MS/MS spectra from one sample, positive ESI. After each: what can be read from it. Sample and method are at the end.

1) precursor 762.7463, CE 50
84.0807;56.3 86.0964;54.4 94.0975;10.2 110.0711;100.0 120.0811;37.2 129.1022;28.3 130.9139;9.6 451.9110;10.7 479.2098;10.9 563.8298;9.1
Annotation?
Small ions: 129.1022 C6H13N2O+, 120.0811 C8H10N+, 110.0711 C5H8N3+, 86.0964 C5H12N+, 84.0807 C5H10N+. Often a marker: 120.0811 (phenylalanine immonium), 110.0711 (histidine immonium), 86.0964 (leucine or isoleucine immonium); isomers are possible. The spectrum may be mixed. RT = 16.7 min

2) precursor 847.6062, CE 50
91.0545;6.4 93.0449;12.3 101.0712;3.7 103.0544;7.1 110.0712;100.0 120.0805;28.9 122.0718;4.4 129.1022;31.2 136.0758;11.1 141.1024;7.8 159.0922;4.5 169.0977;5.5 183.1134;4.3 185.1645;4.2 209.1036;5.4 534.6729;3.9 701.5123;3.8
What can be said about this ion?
Small ions: 141.1024 C7H13N2O+, 136.0758 C8H10NO+, 129.1022 C6H13N2O+, 120.0805 C8H10N+, 110.0712 C5H8N3+, 103.0544 C8H7+, 93.0449 C5H5N2+, 91.0545 C7H7+. Often a marker: 120.0805 (phenylalanine immonium), 110.0712 (histidine immonium); isomers are possible. The spectrum may be mixed. RT = 16.8 min

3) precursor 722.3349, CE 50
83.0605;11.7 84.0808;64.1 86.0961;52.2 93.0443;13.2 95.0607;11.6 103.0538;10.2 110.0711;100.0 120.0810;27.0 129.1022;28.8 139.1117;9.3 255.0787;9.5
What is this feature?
Small ions: 139.1117 C9H15O+, 129.1022 C6H13N2O+, 120.0810 C8H10N+, 110.0711 C5H8N3+, 103.0538 C8H7+, 95.0607 C5H7N2+, 93.0443 C5H5N2+, 86.0961 C5H12N+, 84.0808 C5H10N+, 83.0605 C4H7N2+. Often a marker: 120.0810 (phenylalanine immonium), 110.0711 (histidine immonium), 86.0961 (leucine or isoleucine immonium); isomers are possible. RT = 16.8 min

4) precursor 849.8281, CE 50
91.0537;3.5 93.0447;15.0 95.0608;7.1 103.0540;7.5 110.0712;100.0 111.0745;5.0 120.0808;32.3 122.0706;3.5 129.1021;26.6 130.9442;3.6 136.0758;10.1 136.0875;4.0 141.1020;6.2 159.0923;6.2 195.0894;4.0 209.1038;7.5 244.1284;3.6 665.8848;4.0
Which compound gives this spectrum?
Small ions: 141.1020 C7H13N2O+, 136.0758 C8H10NO+, 129.1021 C6H13N2O+, 120.0808 C8H10N+, 110.0712 C5H8N3+, 103.0540 C8H7+, 95.0608 C5H7N2+, 93.0447 C5H5N2+. Often a marker: 120.0808 (phenylalanine immonium), 110.0712 (histidine immonium); isomers are possible. The spectrum may be mixed. RT = 16.7 min

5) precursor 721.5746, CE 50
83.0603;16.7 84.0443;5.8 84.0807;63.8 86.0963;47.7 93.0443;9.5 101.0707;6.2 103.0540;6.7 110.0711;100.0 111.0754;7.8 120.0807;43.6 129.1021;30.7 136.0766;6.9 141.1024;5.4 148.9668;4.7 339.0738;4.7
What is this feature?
Small ions: 141.1024 C7H13N2O+, 129.1021 C6H13N2O+, 120.0807 C8H10N+, 110.0711 C5H8N3+, 103.0540 C8H7+, 101.0707 C4H9N2O+, 93.0443 C5H5N2+, 86.0963 C5H12N+, 84.0807 C5H10N+, 84.0443 C4H6NO+, 83.0603 C4H7N2+. Often a marker: 120.0807 (phenylalanine immonium), 110.0711 (histidine immonium), 86.0963 (leucine or isoleucine immonium); isomers are possible. RT = 16.7 min

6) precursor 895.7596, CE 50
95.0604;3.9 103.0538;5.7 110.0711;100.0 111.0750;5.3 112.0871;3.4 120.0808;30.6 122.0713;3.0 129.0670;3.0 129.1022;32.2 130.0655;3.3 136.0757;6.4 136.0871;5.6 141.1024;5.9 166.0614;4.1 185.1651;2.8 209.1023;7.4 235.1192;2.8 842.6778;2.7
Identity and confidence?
Small ions: 141.1024 C7H13N2O+, 136.0871 C7H10N3+, 136.0757 C8H10NO+, 129.1022 C6H13N2O+, 120.0808 C8H10N+, 110.0711 C5H8N3+, 103.0538 C8H7+. Often a marker: 120.0808 (phenylalanine immonium), 110.0711 (histidine immonium); isomers are possible. The spectrum may be mixed. RT = 16.8 min

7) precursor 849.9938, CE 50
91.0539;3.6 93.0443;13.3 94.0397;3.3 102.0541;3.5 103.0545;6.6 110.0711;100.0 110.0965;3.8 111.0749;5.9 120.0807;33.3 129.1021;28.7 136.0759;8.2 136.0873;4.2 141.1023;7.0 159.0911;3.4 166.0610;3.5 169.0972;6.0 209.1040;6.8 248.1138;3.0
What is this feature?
Small ions: 169.0972 C8H13N2O2+, 141.1023 C7H13N2O+, 136.0759 C8H10NO+, 129.1021 C6H13N2O+, 120.0807 C8H10N+, 110.0711 C5H8N3+, 103.0545 C8H7+, 93.0443 C5H5N2+. Often a marker: 120.0807 (phenylalanine immonium), 110.0711 (histidine immonium); isomers are possible. The spectrum may be mixed. RT = 16.7 min

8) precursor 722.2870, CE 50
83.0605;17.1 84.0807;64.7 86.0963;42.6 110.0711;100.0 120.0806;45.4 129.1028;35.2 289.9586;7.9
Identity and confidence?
Small ions: 120.0806 C8H10N+, 110.0711 C5H8N3+, 86.0963 C5H12N+, 84.0807 C5H10N+, 83.0605 C4H7N2+. Often a marker: 120.0806 (phenylalanine immonium), 110.0711 (histidine immonium), 86.0963 (leucine or isoleucine immonium); isomers are possible. The spectrum may be mixed. RT = 16.7 min

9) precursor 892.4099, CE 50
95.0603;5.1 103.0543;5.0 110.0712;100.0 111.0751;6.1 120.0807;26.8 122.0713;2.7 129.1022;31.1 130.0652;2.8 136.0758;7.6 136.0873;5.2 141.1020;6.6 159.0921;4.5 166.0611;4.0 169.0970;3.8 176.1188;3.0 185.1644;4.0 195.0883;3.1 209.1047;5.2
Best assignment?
Small ions: 141.1020 C7H13N2O+, 136.0873 C7H10N3+, 136.0758 C8H10NO+, 129.1022 C6H13N2O+, 120.0807 C8H10N+, 110.0712 C5H8N3+, 103.0543 C8H7+, 95.0603 C5H7N2+. Often a marker: 120.0807 (phenylalanine immonium), 110.0712 (histidine immonium); isomers are possible. RT = 16.8 min

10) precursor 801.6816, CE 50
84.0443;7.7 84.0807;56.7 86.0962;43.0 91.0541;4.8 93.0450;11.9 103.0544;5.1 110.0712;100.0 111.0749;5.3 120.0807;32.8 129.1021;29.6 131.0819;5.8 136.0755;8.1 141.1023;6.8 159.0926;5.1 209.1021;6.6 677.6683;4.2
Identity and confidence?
Small ions: 141.1023 C7H13N2O+, 136.0755 C8H10NO+, 131.0819 C5H11N2O2+, 129.1021 C6H13N2O+, 120.0807 C8H10N+, 110.0712 C5H8N3+, 103.0544 C8H7+, 93.0450 C5H5N2+, 86.0962 C5H12N+, 84.0807 C5H10N+, 84.0443 C4H6NO+. Often a marker: 120.0807 (phenylalanine immonium), 110.0712 (histidine immonium), 86.0962 (leucine or isoleucine immonium); isomers are possible. The spectrum may be mixed. RT = 16.8 min

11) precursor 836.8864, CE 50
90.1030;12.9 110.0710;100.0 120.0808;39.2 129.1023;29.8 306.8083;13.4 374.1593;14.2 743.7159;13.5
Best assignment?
Small ions: 129.1023 C6H13N2O+, 120.0808 C8H10N+, 110.0710 C5H8N3+. Often a marker: 120.0808 (phenylalanine immonium), 110.0710 (histidine immonium); isomers are possible. RT = 16.8 min

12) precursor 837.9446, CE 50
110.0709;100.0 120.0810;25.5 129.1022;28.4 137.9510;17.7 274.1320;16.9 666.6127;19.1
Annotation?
Small ions: 129.1022 C6H13N2O+, 120.0810 C8H10N+, 110.0709 C5H8N3+. Often a marker: 120.0810 (phenylalanine immonium), 110.0709 (histidine immonium); isomers are possible. The spectrum may be mixed. RT = 16.7 min

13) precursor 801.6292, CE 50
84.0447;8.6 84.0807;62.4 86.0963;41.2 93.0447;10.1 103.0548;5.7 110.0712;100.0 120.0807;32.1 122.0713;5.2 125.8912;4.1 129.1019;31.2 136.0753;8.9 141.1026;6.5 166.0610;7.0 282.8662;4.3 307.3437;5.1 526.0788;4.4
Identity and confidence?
Small ions: 141.1026 C7H13N2O+, 136.0753 C8H10NO+, 129.1019 C6H13N2O+, 122.0713 C6H8N3+, 120.0807 C8H10N+, 110.0712 C5H8N3+, 93.0447 C5H5N2+, 86.0963 C5H12N+, 84.0807 C5H10N+, 84.0447 C4H6NO+. Often a marker: 120.0807 (phenylalanine immonium), 110.0712 (histidine immonium), 86.0963 (leucine or isoleucine immonium); isomers are possible. The spectrum may be mixed. RT = 16.8 min

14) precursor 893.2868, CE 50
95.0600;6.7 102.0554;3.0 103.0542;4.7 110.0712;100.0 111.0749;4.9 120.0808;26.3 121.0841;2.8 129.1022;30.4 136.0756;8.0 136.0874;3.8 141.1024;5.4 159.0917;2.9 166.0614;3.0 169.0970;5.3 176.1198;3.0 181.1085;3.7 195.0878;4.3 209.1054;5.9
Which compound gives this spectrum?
Small ions: 169.0970 C8H13N2O2+, 141.1024 C7H13N2O+, 136.0756 C8H10NO+, 129.1022 C6H13N2O+, 120.0808 C8H10N+, 110.0712 C5H8N3+, 95.0600 C5H7N2+. Often a marker: 120.0808 (phenylalanine immonium), 110.0712 (histidine immonium); isomers are possible. The spectrum may be mixed. RT = 16.8 min

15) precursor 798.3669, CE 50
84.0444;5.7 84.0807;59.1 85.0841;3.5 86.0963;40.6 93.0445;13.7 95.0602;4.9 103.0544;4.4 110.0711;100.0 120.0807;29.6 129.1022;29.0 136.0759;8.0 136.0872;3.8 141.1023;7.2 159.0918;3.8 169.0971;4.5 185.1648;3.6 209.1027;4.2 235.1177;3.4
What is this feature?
Small ions: 141.1023 C7H13N2O+, 136.0759 C8H10NO+, 129.1022 C6H13N2O+, 120.0807 C8H10N+, 110.0711 C5H8N3+, 93.0445 C5H5N2+, 86.0963 C5H12N+, 84.0807 C5H10N+, 84.0444 C4H6NO+. Often a marker: 120.0807 (phenylalanine immonium), 110.0711 (histidine immonium), 86.0963 (leucine or isoleucine immonium); isomers are possible. The spectrum may be mixed. RT = 16.7 min

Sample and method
Organism: Homo sapiens (uninfected)
Instrument: Thermo Orbitrap Exploris 240
Material: red blood cells
Time: 8 h
Health: uninfected
Treatment: vehicle (DMSO)
Sample: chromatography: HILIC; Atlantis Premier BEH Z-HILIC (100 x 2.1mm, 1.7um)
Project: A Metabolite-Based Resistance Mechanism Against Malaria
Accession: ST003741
